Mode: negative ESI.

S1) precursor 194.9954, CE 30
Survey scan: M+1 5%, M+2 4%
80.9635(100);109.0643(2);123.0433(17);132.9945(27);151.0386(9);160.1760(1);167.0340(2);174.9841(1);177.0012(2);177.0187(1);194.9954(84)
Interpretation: Likely formula C5H8O6S ([M-H]-, ion C5H7O6S-). A better scan would help confirm this. RT = 2.9 min.
Assigned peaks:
  m/z 80.9635 HO3S-
  m/z 132.9945 C4H5O3S-
  m/z 194.9954 precursor
Chance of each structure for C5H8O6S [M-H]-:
  O=C(O)C(=O)CCCS(=O)(=O)O (in silico): 0.06
  2-oxo-4-sulfopentanoic acid, CC(CC(=O)C(=O)O)S(=O)(=O)O: 0.04
  COC(=O)C(=O)CCS(=O)(=O)O (in silico): 0.03
  not listed: 0.87

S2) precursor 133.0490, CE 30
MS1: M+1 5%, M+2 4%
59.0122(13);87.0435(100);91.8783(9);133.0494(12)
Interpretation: Ion formula probably C5H9O4-. RT = 3.8 min.
Assigned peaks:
  m/z 59.0122 C2H3O2-
  m/z 87.0435 C4H7O2-
  m/z 133.0494 precursor

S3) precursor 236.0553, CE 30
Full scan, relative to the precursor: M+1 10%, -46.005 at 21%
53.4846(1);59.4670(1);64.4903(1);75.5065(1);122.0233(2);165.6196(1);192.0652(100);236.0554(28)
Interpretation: Ion formula C11H10NO5-; adduct and structure open. RT = 5.1 min.
Assigned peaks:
  m/z 192.0652 C10H10NO3-
  m/z 236.0554 precursor

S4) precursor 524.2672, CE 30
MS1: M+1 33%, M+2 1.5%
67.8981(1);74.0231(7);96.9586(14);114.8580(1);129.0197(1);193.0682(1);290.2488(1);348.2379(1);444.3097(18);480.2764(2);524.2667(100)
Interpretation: Ion formula probably C27H42NO7S-. RT = 5.3 min.
Assigned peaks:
  m/z 74.0231 C2H4NO2-
  m/z 96.9586 HO4S-
  m/z 193.0682 C11H13OS-
  m/z 290.2488 C16H36NOS-
  m/z 348.2379 C17H34NO6-
  m/z 444.3097 C27H42NO4-
  m/z 480.2764 C26H42NO5S-
  m/z 524.2667 precursor

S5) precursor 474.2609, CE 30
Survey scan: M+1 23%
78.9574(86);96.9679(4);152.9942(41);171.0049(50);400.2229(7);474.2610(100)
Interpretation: Formula candidates: C23H41NO7P- 0.87. If right, neutral C23H42NO7P, [M-H]-. Under C23H41NO7P-: fragment formulas: 400.2229 C20H35NO5P-, 171.0049 C3H8O6P-, 152.9942 C3H6O5P-, 96.9679 H2O4P-, 78.9574 O3P-. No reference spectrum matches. RT = 5.7 min

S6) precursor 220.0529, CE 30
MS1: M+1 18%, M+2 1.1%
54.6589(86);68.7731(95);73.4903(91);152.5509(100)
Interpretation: Ion formula probably C8H11O7-. The selected precursor is its M+1 isotope peak. RT = 2.6 min

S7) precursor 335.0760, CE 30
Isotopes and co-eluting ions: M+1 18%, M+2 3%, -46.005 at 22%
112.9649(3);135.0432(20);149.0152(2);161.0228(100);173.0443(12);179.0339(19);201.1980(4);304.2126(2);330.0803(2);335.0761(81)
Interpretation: Ion formula probably C16H15O8-. Likely class: Cinnamic acids and derivatives. RT = 3.0 min.
Assigned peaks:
  m/z 135.0432 C8H7O2-
  m/z 161.0228 C9H5O3-
  m/z 173.0443 C7H9O5-
  m/z 179.0339 C9H7O4-
  m/z 335.0761 precursor

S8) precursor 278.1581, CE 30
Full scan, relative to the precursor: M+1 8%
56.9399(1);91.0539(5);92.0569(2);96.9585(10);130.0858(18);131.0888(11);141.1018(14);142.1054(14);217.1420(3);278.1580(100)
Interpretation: Ion formula C15H21N2O3-; adduct and structure open. The selected precursor is its M+1 isotope peak. RT = 5.7 min

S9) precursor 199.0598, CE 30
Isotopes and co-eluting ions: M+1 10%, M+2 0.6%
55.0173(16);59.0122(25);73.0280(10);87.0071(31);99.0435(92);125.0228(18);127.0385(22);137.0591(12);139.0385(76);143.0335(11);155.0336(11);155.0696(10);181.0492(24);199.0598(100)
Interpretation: Ion formula probably C9H11O5-. This spectrum alone may not be enough to confirm it. RT = 5.0 min.
Assigned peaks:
  m/z 55.0173 C3H3O-
  m/z 59.0122 C2H3O2-
  m/z 73.0280 C3H5O2-
  m/z 87.0071 C3H3O3-
  m/z 99.0435 C5H7O2-
  m/z 125.0228 C6H5O3-
  m/z 127.0385 C6H7O3-
  m/z 137.0591 C8H9O2-
  m/z 139.0385 C7H7O3-
  m/z 143.0335 C6H7O4-
  m/z 155.0336 C7H7O4-
  m/z 155.0696 C8H11O3-
  m/z 181.0492 C9H9O4-
  m/z 199.0598 precursor

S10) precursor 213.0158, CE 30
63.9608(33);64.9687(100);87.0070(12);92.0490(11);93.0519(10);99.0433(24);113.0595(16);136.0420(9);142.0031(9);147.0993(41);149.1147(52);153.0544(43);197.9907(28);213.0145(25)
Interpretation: Ion formula C6H10ClO6-; adduct and structure open. A better scan would help confirm this. The spectrum may be mixed. RT = 3.4 min

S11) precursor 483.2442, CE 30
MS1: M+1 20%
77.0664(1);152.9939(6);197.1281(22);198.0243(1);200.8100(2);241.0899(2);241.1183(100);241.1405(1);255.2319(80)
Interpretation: Ion formula probably C22H35N4O8-. RT = 5.4 min.
Assigned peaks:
  m/z 197.1281 C10H17N2O2-
  m/z 241.1183 C11H17N2O4-
  m/z 255.2319 C16H31O2-

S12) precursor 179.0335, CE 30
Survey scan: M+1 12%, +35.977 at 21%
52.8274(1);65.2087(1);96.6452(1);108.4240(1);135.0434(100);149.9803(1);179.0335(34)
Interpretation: Likely formula C9H8O4 ([M-H]-, ion C9H7O4-). A better scan would help confirm this. RT = 3.4 min.
Assigned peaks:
  m/z 135.0434 C8H7O2-
  m/z 179.0335 precursor
Chance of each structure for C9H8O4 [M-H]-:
  Caffeic acid, O=C(O)C=Cc1ccc(O)c(O)c1: 0.31
  2,3-Dihydroxycinnamic acid, O=C(O)C=Cc1cccc(O)c1O: 0.06
  COC(=O)c1ccc(C(=O)O)cc1: 0.05
  not listed: 0.58

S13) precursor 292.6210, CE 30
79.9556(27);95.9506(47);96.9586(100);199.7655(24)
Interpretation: Reads as multiply charged ion. This ion alone may not settle the call. RT = 5.6 min

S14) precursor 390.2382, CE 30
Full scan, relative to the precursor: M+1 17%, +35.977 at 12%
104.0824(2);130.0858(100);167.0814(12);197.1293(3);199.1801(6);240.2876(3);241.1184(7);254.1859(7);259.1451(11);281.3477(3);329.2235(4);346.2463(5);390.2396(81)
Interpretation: Formula candidates: C21H32N3O4- 0.56; C19H37NO5P- 0.27. If right, neutral C21H33N3O4, [M-H]-. Under C21H32N3O4-: fragments: 346.2463 C20H32N3O2-, 259.1451 C20H19-, 254.1859 C13H24N3O2-, 241.1184 C11H17N2O4-, 199.1801 C11H23N2O-, 167.0814 C8H11N2O2-, 130.0858 C6H12NO2-. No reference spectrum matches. RT = 5.4 min

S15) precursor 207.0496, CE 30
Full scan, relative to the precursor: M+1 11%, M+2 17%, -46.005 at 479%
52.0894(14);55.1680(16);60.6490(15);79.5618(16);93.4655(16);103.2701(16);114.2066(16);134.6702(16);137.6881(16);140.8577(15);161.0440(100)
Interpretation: Ion formula C7H11O7-; adduct and structure open. A better scan would help confirm this. RT = 2.3 min

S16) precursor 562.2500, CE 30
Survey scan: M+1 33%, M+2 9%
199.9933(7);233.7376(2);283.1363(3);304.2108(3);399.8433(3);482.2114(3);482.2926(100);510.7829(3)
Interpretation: Precursor loses SO3 to 482.2926. Formula candidates: C26H44NO8S2- 0.21. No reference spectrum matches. RT = 5.8 min

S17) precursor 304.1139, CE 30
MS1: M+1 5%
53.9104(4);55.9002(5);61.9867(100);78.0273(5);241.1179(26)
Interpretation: Ion formula probably C11H18N3O7-. A better scan would help confirm this. RT = 5.3 min

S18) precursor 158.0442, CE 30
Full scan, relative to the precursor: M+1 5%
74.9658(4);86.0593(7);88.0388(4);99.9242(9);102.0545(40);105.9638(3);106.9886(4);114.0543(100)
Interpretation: Likely formula C6H9NO4 ([M-H]-, ion C6H8NO4-). RT = 2.4 min.
Assigned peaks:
  m/z 86.0593 C4H8NO-
  m/z 88.0388 C3H6NO2-
  m/z 102.0545 C4H8NO2-
  m/z 114.0543 C5H8NO2-
Chance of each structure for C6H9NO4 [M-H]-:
  2-(2-oxopropanoylamino)propanoic acid, CC(=O)C(=O)NC(C)C(=O)O: 0.30
  not listed: 0.70

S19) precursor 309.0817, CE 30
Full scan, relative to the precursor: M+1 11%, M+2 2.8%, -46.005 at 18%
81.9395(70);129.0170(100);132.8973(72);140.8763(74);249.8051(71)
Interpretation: Ion formula probably C11H17O10-. A better scan would help confirm this. Some main peaks are unassigned, so the spectrum may be mixed. RT = 4.7 min

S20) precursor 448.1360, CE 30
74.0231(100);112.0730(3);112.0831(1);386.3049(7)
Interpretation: Reads as multiply charged ion. This ion alone may not settle the call. The spectrum may be mixed. RT = 4.8 min

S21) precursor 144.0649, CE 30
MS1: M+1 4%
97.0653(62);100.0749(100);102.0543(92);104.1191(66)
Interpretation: Tentatively 4-acetamidobutanoate, CC(=O)NCCCC(=O)O (C6H11NO3, [M-H]-). RT = 2.3 min.
Assigned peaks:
  m/z 100.0749 C5H10NO-
  m/z 102.0543 C4H8NO2-
Chance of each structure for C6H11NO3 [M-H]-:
  4-acetamidobutanoate, CC(=O)NCCCC(=O)O: 0.67
  not listed: 0.33

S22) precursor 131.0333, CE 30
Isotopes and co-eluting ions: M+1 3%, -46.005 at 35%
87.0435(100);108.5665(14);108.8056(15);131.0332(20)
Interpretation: Ion formula C5H7O4-; adduct and structure open. A better scan would help confirm this. RT = 3.0 min.
Assigned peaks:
  m/z 87.0435 C4H7O2-
  m/z 131.0332 precursor

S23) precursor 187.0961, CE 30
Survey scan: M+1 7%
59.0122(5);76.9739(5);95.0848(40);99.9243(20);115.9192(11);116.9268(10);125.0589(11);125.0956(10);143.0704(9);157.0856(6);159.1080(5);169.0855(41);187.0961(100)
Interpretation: Ion formula probably C9H15O4-. This spectrum alone may not be enough to confirm it. RT = 2.2 min.
Assigned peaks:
  m/z 59.0122 C2H3O2-
  m/z 95.0848 C7H11-
  m/z 125.0589 C7H9O2-
  m/z 125.0956 C8H13O-
  m/z 143.0704 C7H11O3-
  m/z 157.0856 C8H13O3-
  m/z 169.0855 C9H13O3-
  m/z 187.0961 precursor
Chance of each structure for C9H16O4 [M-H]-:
  Azelaic acid, O=C(O)CCCCCCCC(=O)O: 0.38
  3-ethylheptanedioic acid, CCC(CCCC(=O)O)CC(=O)O: 0.04
  3,4-dimethylheptanedioic acid, CC(CCC(=O)O)C(C)CC(=O)O: 0.04
  not listed: 0.54

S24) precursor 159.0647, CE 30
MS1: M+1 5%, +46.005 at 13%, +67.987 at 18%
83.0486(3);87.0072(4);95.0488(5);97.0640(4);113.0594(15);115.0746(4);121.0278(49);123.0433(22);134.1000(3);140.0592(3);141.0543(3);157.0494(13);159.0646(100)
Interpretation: Ion formula C7H11O4-; adduct and structure open. RT = 2.9 min

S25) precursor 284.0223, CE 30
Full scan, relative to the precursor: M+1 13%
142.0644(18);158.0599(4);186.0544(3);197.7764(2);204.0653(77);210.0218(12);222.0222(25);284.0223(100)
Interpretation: [M-H]- of C11H11NO6S, probably 2-hydroxy-3-(1-sulfoindol-3-yl)propanoic acid, O=C(O)C(O)Cc1cn(S(=O)(=O)O)c2ccccc12. Likely class: Indoles and derivatives. RT = 5.8 min.
Assigned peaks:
  m/z 142.0644 C10H8N-
  m/z 158.0599 C10H8NO-
  m/z 204.0653 C11H10NO3- from *n1cc(CC(O)C(=O)O)c2ccccc21
  m/z 210.0218 C9H8NO3S- from *Cc1cn(S(=O)(=O)O)c2ccccc12
  m/z 222.0222 C10H8NO3S-
  m/z 284.0223 precursor
Chance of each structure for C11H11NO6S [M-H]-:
  2-hydroxy-3-(1-sulfoindol-3-yl)propanoic acid, O=C(O)C(O)Cc1cn(S(=O)(=O)O)c2ccccc12: 0.73
  not listed: 0.27

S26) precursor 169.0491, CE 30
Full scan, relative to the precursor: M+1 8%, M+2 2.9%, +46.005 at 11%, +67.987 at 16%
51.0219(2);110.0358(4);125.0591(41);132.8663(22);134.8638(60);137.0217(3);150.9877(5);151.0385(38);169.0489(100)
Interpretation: Ion formula C8H9O4-; adduct and structure open. RT = 2.7 min

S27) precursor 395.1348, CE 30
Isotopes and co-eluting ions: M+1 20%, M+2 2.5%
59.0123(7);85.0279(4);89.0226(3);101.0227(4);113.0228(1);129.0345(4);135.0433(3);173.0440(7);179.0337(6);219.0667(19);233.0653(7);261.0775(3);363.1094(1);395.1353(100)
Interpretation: Fragments with one fitting formula: 89.0226 C3H5O3-, 59.0123 C2H3O2-. Formula candidates: C20H19N4O5- 0.35; C16H27O9S- 0.12. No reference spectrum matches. RT = 5.4 min

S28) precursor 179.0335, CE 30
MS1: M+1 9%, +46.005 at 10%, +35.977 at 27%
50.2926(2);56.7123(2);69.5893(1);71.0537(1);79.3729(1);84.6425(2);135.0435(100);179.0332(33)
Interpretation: Likely formula C9H8O4 ([M-H]-, ion C9H7O4-). A better scan would help confirm this. RT = 4.0 min.
Assigned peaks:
  m/z 135.0435 C8H7O2-
  m/z 179.0332 precursor
Chance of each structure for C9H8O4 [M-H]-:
  Caffeic acid, O=C(O)C=Cc1ccc(O)c(O)c1: 0.28
  2,3-Dihydroxycinnamic acid, O=C(O)C=Cc1cccc(O)c1O: 0.05
  COC(=O)c1ccc(C(=O)O)cc1: 0.05
  not listed: 0.62

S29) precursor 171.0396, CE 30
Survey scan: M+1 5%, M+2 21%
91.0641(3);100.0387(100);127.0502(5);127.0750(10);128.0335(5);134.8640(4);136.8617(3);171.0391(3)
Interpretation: Tentatively hydantoin-5-propionic acid, O=C(O)CCC1NC(=O)NC1=O (C6H8N2O4, [M-H]-). RT = 4.7 min.
Assigned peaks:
  m/z 100.0387 C4H6NO2-
  m/z 127.0502 C5H7N2O2-
  m/z 128.0335 C5H6NO3-
  m/z 171.0391 precursor
Chance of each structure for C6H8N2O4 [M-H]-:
  hydantoin-5-propionic acid, O=C(O)CCC1NC(=O)NC1=O: 0.69
  2-(4-methyl-2,5-dioxoimidazolidin-4-yl)acetic acid, CC1(CC(=O)O)NC(=O)NC1=O: 0.04
  not listed: 0.27

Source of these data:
Species: Homo sapiens
Instrument: Thermo Q Exactive Plus Orbitrap
Time: time point 11
Material: jejunum lumen supernatant
Method: HILIC, negative mode
Sample metadata: factor: Time point 11
Data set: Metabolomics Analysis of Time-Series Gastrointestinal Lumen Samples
